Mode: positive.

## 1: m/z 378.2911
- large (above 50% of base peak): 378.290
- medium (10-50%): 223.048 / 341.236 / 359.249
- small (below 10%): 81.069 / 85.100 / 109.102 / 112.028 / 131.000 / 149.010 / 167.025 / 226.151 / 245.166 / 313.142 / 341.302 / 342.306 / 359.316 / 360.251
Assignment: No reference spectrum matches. Formula: undetermined. Low-mass fragments fit 109.102 C8H13+, 85.100 C6H13+. Elutes at 622 s.

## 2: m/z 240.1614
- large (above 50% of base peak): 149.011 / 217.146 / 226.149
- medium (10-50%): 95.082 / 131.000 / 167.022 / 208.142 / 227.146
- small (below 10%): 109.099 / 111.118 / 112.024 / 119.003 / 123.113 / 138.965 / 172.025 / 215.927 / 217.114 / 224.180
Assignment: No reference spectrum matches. Formula: undetermined. Elutes at 622 s.

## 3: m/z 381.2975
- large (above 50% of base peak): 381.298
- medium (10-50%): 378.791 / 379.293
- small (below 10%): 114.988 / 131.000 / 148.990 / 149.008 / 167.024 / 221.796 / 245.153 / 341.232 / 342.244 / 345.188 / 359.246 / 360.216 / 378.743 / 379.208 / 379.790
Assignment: Ion formula C21H42NaO4+; adduct and structure open. Another ion of the same compound would help confirm this. Elutes at 623 s.

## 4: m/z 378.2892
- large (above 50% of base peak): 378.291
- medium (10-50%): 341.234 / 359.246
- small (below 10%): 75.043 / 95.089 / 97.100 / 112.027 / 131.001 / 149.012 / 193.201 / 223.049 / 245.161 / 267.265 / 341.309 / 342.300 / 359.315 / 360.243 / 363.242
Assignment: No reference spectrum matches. Formula: undetermined. Low-mass fragments fit 97.100 C7H13+, 75.043 C3H7O2+. Elutes at 623 s.

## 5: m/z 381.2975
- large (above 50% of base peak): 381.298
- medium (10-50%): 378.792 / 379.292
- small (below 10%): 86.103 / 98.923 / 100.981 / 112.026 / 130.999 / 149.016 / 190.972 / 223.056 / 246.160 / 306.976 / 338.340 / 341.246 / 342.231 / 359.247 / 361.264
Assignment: Ion formula C21H42NaO4+; adduct and structure open. Another ion of the same compound would help confirm this. Elutes at 624 s.

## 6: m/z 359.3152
- large (above 50% of base peak): 267.268 [C18H35O+] / 341.304 [C21H41O3+]
- medium (10-50%): 85.100 [C6H13+] / 95.084 [C7H11+] / 109.099 / 249.260 / 285.275 / 342.307
- small (below 10%): 83.084 / 96.087 / 97.103 / 110.104 / 111.117 [C8H15+] / 125.132 [C9H17+] / 268.278 / 303.285 / 341.237 / 359.315 [C21H43O4+ precursor]
Assignment: Likely the lipid MG 18:0 (C21H42O4, [M+H]+). Confidence 0.74. Elutes at 625 s.

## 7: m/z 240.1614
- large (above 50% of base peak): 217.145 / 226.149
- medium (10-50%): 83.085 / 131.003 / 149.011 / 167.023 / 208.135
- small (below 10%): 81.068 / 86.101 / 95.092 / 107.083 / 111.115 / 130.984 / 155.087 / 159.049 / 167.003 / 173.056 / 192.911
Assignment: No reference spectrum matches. Formula: undetermined. Neutral losses: CH4O to 208.135. Elutes at 626 s.

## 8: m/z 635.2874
- large (above 50% of base peak): 635.287 [C37H39N4O6+ precursor]
- medium (10-50%): 575.264 [C35H35N4O4+]
- small (below 10%): 417.170 / 433.195 [C34H25+] / 446.213 [C31H28NO2+] / 447.222 [C22H31N4O6+] / 461.211 / 474.212 / 475.212 / 476.221 / 487.216 / 519.236 [C32H31N4O3+] / 547.228 [C33H31N4O4+] / 547.269 [C34H35N4O3+] / 548.235 / 548.276 / 576.272 / 607.292 [C36H39N4O5+]
Assignment: Likely formula C37H38N4O6 ([M+H]+, ion C37H39N4O6+). Class: Tetrapyrroles and derivatives. A better scan would help confirm this. Confidence 0.87. Elutes at 627 s.

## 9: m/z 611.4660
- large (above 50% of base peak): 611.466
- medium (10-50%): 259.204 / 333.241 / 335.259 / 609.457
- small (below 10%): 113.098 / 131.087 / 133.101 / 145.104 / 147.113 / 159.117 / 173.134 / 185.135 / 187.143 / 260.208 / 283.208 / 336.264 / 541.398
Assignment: Best ion formula, uncertain: C39H63O5+. Elutes at 628 s.

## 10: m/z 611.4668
- large (above 50% of base peak): 611.469 [C39H63O5+ precursor]
- medium (10-50%): 259.207 [C18H27O+] / 333.243 [C21H33O3+] / 335.258 [C21H35O3+]
- small (below 10%): 121.100 [C9H13+] / 131.085 [C10H11+] / 133.100 [C10H13+] / 135.114 / 147.116 [C11H15+] / 159.116 [C12H15+] / 161.128 / 171.115 / 183.120 / 185.134 / 260.208 / 261.222 [C18H29O+] / 336.260 / 593.452 [C39H61O4+]
Assignment: Likely formula C39H62O5 ([M+H]+, ion C39H63O5+). Confidence 0.92. Elutes at 629 s.

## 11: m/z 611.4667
- large (above 50% of base peak): 611.467 [C39H63O5+ precursor]
- medium (10-50%): 241.193 [C18H25+] / 259.203 [C18H27O+] / 333.244 [C21H33O3+]
- small (below 10%): 107.084 [C8H11+] / 119.086 [C9H11+] / 133.101 [C10H13+] / 145.103 / 151.147 [C11H19+] / 175.146 / 257.189 [C18H25O+] / 260.210 / 261.222 [C18H29O+] / 335.261 / 336.257 / 337.268 / 537.437 / 593.451 [C39H61O4+]
Assignment: Best ion formula, uncertain: C39H63O5+. Elutes at 630 s.

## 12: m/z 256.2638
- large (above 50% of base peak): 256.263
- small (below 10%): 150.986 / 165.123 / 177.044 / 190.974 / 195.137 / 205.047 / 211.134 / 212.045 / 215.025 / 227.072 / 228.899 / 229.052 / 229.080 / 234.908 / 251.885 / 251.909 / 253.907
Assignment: Best ion formula, uncertain: C16H34NO+. A better scan would help confirm this. Elutes at 632 s.

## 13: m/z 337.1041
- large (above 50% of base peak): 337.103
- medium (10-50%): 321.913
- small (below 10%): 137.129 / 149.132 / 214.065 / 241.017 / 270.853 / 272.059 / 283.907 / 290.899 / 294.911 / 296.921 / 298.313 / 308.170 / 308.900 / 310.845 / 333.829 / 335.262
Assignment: Best ion formula, uncertain: C18H18NaO5+. A better scan would help confirm this. Elutes at 633 s.

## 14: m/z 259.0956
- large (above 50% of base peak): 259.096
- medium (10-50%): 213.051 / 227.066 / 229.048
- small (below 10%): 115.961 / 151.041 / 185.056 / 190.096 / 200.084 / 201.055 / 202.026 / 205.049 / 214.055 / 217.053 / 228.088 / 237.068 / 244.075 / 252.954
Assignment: Likely formula C15H14O4 ([M+H]+, ion C15H15O4+). Elutes at 640 s.

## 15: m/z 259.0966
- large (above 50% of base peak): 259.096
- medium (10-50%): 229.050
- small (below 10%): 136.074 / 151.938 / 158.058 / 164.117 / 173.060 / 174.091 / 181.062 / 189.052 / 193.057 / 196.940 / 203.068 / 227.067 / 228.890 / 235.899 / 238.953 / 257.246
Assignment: Best ion formula, uncertain: C15H15O4+. Elutes at 641 s.

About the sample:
Species: Citrus sinensis
Mass spectrometer: maXis 4G
Preparation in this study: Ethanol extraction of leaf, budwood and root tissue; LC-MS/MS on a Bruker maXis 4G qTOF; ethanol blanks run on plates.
Run details: strain: Hamlin scion; material: Leaf; extract: ethanol
Data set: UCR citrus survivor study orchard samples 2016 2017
